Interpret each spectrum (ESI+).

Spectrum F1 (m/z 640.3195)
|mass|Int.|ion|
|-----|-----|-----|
|70.065|0.104|C4H8N+|
|86.096|0.307|C5H12N+|
|92.942|0.047||
|104.107|1.000|C5H14NO+|
|146.981|0.064|C2H5NaO4P+|
|164.909|0.058||
|184.073|0.047||
|271.795|0.068||
|459.206|0.066||
|533.101|0.056||
|613.131|0.057||
Annotation?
Probably PC 22:4;O2, C30H52NO10P, as [M+Na]+. (p = 0.71). It comes off at 4.1 min.

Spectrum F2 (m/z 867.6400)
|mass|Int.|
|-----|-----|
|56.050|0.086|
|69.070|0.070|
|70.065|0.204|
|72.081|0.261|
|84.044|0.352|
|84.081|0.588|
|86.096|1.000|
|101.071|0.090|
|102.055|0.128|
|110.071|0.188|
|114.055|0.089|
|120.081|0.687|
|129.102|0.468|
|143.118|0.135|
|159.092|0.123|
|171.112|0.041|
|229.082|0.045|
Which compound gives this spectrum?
By mass alone: 159.092 C10H11N2+, 143.118 C7H15N2O+, 129.102 C6H13N2O+, 120.081 C8H10N+, 114.055 C5H8NO2+, 110.071 C5H8N3+, 102.055 C4H8NO2+, 101.071 C4H9N2O+, 86.096 C5H12N+, 84.081 C5H10N+, 84.044 C4H6NO+, 72.081 C4H10N+, 70.065 C4H8N+, 69.070 C5H9+. Possible markers: 120.081 (phenylalanine immonium), 110.071 (histidine immonium), 86.096 (leucine or isoleucine immonium). It comes off at 4.5 min.

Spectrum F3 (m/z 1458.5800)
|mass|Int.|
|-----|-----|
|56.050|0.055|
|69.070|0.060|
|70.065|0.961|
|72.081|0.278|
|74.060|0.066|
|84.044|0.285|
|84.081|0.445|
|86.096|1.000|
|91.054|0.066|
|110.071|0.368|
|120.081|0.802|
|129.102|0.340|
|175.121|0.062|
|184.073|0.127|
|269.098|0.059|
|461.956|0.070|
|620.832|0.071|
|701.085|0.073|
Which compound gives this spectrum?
By mass alone: 129.102 C6H13N2O+, 120.081 C8H10N+, 110.071 C5H8N3+, 91.054 C7H7+, 86.096 C5H12N+, 84.081 C5H10N+, 84.044 C4H6NO+, 74.060 C3H8NO+, 72.081 C4H10N+, 70.065 C4H8N+, 69.070 C5H9+, 56.050 C3H6N+. Possible markers: 120.081 (phenylalanine immonium), 110.071 (histidine immonium), 84.081 (lysine or pipecolate immonium). It comes off at 4.8 min.

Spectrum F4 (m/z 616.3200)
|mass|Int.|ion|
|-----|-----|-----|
|86.096|0.378|C5H12N+|
|104.107|1.000|C5H14NO+|
|184.073|0.995|C5H15NO4P+|
|416.441|0.077||
|476.961|0.084||
|505.613|0.086||
Which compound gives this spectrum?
Tentatively the lipid LPC 22:6;O3 (C30H50NO10P, [M+H]+). (p = 0.64). It comes off at 4.8 min.

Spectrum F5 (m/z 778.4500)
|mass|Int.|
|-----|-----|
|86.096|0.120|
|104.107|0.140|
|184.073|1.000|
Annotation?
By mass alone: 104.107 C5H14NO+, 86.096 C5H12N+. It comes off at 6.2 min.

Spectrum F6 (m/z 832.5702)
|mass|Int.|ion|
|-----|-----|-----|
|86.096|0.132|C5H12N+|
|184.073|1.000|C5H15NO4P+|
|185.076|0.108||
Best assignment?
Tentative composition C44H83NO11P+. (p = 0.72). It comes off at 8.0 min.

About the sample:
Source: Mus musculus
Mass spectrometer: Q Exactive
Preparation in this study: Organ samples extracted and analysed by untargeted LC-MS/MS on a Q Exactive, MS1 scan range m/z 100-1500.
Sex: female
Material: heart
Dataset: ABX 3D Mouse Plates 22-28
Keywords: 3DMouse
Accession: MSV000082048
